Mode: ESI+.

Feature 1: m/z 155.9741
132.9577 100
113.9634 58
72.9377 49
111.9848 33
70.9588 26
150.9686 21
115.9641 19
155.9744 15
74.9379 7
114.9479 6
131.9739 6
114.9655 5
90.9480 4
Likely inorganic or metal-containing ion.

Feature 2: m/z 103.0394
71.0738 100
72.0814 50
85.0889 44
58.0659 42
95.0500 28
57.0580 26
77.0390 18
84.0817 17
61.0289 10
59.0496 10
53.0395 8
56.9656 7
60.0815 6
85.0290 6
Mass differences fit C2H2O to 61.0289. Fragments with one fitting formula: 85.0290 C4H5O2+, 61.0289 C2H5O2+, 59.0496 C3H7O+.

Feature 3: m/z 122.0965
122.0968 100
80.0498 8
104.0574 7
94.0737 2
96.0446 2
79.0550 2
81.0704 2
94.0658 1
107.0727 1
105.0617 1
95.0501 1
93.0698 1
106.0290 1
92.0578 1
C8H12N+; most likely C8H11N as [M+H]+. No structure assigned.
Assigned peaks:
- 79.0550 C6H7+ loss of C2H5N
- 80.0498 C5H6N+ loss of C3H6
- 81.0704 C6H9+ loss of C2H3N
- 93.0698 C7H9+ loss of CH3N
- 94.0658 C6H8N+ loss of C2H4
- 107.0727 C7H9N+•
- 122.0968 C8H12N+ precursor

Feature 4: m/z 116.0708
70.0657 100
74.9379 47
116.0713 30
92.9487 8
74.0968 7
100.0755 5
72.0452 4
Likely Proline, O=C(O)C1CCCN1 (C5H9NO2, [M+H]+).
Assigned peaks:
- 70.0657 C4H8N+ pyrrolinium (proline/pyrrolidine immonium)
- 72.0452 C3H6NO+ loss of C2H4O
- 116.0713 C5H10NO2+ precursor
Candidates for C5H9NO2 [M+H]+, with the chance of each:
- Proline, O=C(O)C1CCCN1, p=0.77
- 2-(prop-1-enylamino)acetic acid, CC=CNCC(=O)O, p=0.03
- none of these, p=0.20

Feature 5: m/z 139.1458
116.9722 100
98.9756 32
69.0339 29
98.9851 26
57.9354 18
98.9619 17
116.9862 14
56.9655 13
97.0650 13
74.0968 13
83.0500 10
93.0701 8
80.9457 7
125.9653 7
Unassigned.

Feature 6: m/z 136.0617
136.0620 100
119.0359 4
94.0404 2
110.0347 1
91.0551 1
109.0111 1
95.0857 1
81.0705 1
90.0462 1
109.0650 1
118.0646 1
The ion is C5H6N5+. May be an in-source fragment.

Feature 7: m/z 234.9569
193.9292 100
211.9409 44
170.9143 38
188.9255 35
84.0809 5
Likely inorganic or metal-containing ion.

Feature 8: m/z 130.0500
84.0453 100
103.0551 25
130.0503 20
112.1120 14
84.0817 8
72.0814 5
[M+H]+ of C5H7NO3; best candidate, uncertain: Pyroglutamic acid, O=C1CCC(C(=O)O)N1. Class: Carboxylic acids and derivatives.
Assigned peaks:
- 84.0453 C4H6NO+ loss of CH2O2
- 130.0503 C5H8NO3+ precursor
Candidates, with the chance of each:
- Pyroglutamic acid, O=C1CCC(C(=O)O)N1 as [M+H]+, p=0.68
- glutamic acid, NC(CCC(=O)O)C(=O)O as [M+H-H2O]+, p=0.09
- none of these, p=0.23

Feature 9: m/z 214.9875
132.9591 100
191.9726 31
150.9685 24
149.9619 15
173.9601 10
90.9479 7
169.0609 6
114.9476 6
Likely inorganic or metal-containing ion.

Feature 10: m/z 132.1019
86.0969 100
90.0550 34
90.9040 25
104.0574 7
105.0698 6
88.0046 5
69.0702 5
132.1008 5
[M+H]+ of C6H13NO2; a weak lead is Leucine, CC(C)CC(N)C(=O)O or something close to it.
Assigned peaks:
- 69.0702 C5H9+ loss of CH5NO2
- 86.0969 C5H12N+ loss of CH2O2
- 90.0550 C3H8NO2+ loss of C3H6
- 132.1008 C6H14NO2+ precursor
Candidates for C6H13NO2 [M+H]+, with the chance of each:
- Leucine, CC(C)CC(N)C(=O)O, p=0.68
- Isoleucine, CCC(C)C(N)C(=O)O, p=0.05
- none of these, p=0.27

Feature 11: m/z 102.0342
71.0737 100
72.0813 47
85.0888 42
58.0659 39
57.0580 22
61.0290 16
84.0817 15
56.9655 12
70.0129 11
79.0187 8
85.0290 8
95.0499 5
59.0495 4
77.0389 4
Unassigned.

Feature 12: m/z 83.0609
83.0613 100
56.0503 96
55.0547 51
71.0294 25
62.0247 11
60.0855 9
Mass differences fit HCN to 56.0503. Fragments with one fitting formula: 55.0547 C4H7+.

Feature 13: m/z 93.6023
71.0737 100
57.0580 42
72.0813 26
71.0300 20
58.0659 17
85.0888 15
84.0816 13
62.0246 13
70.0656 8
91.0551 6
No annotation.

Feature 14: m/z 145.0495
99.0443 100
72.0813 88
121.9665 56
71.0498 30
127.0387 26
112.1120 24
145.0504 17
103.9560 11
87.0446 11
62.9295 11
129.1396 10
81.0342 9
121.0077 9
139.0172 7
The ion is C6H9O4+. Much of the strong signal is not assigned to this ion.

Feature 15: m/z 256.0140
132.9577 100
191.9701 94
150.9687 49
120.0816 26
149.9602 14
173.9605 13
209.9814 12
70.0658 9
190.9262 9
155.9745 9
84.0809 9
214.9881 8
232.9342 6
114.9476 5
Likely inorganic or metal-containing ion.

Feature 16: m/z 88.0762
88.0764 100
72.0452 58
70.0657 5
C4H10NO+; most likely C4H9NO as [M+H]+. No structure assigned.
Assigned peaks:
- 70.0657 C4H8N+ loss of H2O
- 72.0452 C3H6NO+ loss of CH4
- 88.0764 C4H10NO+ precursor
Candidates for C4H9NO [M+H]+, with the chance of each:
- Dimethylacetamide, CC(=O)N(C)C, p=0.34
- Butyramide, CCCC(N)=O, p=0.14
- Isobutyramide, CC(C)C(N)=O, p=0.11
- 3-aminobut-3-en-1-ol, C=C(N)CCO, p=0.04
- 3-iminobutan-1-ol, CC(=N)CCO, p=0.04
- none of these, p=0.33

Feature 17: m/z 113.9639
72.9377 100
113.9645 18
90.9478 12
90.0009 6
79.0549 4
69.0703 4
Likely iron adduct ion: FeC2H4NO+.

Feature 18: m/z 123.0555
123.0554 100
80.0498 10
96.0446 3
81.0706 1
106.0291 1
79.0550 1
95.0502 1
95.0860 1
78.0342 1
Likely Nicotinamide, NC(=O)c1cccnc1 (C6H6N2O, [M+H]+). Class: Pyridines and derivatives.
Assigned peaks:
- 78.0342 C5H4N+ loss of CH3NO
- 80.0498 C5H6N+ loss of HNCO
- 96.0446 C5H6NO+ loss of HCN
- 106.0291 C6H4NO+ loss of NH3
- 123.0554 C6H7N2O+ precursor
Candidates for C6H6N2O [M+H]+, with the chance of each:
- Nicotinamide, NC(=O)c1cccnc1, p=0.80
- none of these, p=0.20

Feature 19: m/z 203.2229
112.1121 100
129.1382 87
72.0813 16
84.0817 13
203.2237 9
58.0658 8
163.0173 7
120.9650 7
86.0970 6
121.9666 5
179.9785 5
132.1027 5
Tentative composition C10H27N4+. The call may need more than this one scan.
Assigned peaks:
- 58.0658 C3H8N+ loss of C7H19N3
- 72.0813 C4H10N+ loss of C6H17N3
- 84.0817 C5H10N+ loss of C5H17N3
- 86.0970 C5H12N+ loss of C5H15N3
- 129.1382 C7H17N2+ loss of C3H10N2
- 203.2237 C10H27N4+ precursor

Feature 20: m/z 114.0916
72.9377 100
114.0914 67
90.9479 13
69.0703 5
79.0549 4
Tentative composition C6H12NO+. Much of the strong signal is not assigned to this ion.

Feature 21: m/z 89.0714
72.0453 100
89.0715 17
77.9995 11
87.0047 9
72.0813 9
C3H9N2O+; most likely C3H8N2O as [M+H]+. No structure assigned.
Assigned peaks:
- 72.0453 C3H6NO+ loss of NH3
- 89.0715 C3H9N2O+ precursor
Candidates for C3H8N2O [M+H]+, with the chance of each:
- 1,1-Dimethylurea, CN(C)C(N)=O, p=0.07
- beta-alaninamide, NCCC(N)=O, p=0.07
- none of these, p=0.86

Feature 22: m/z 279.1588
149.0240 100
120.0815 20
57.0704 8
Tentative formulas, best first: C16H23O4+ (score 0.71, explains 41%). The first would be C16H22O4 as [M+H]+. Assuming C16H23O4+: assigned ions: 149.0240 C8H5O3+, 57.0704 C4H9+.

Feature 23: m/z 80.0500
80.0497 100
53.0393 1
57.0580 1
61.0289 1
Tentative composition C5H6N+.

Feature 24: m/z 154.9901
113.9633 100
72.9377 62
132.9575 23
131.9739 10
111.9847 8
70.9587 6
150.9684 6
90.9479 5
Likely inorganic or metal-containing ion.

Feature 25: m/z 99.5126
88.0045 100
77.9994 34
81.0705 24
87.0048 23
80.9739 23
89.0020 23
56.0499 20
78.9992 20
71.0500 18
Not annotated.

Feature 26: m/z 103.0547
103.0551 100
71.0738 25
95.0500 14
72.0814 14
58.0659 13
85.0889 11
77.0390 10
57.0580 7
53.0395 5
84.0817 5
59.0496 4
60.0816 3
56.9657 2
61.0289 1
Fragments with one fitting formula: 77.0390 C6H5+.

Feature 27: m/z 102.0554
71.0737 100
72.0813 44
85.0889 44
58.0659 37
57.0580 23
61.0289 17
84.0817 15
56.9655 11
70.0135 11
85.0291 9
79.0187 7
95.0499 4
Mass differences fit CO2 to 58.0659. Fragments with one fitting formula: 85.0291 C4H5O2+, 61.0289 C2H5O2+.

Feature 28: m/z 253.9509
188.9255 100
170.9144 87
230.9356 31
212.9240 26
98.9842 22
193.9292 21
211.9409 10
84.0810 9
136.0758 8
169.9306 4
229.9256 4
Likely inorganic or metal-containing ion.

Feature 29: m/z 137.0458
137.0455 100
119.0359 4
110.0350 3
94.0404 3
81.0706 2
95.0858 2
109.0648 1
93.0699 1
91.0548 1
[M+H]+ of C5H4N4O; probably Hypoxanthine, Oc1ncnc2nc[nH]c12 or a near isomer.
Assigned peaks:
- 94.0404 C4H4N3+ loss of HNCO
- 110.0350 C4H4N3O+ loss of HCN
- 119.0359 C5H3N4+ loss of H2O
- 137.0455 C5H5N4O+ precursor
Candidates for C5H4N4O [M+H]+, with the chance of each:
- Hypoxanthine, Oc1ncnc2nc[nH]c12, p=0.44
- none of these, p=0.56

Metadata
Species named by the depositors: Rattus norvegicus
MS platform: Thermo Q Exactive HF-X Orbitrap
Sample: method: positive ion mode, reversed phase HSS T3; chromatography: Reversed phase; ACQUITY UPLC HSS T3 (100 x 2.1mm,1.8um); material: Rat H9C2 cell line
Study: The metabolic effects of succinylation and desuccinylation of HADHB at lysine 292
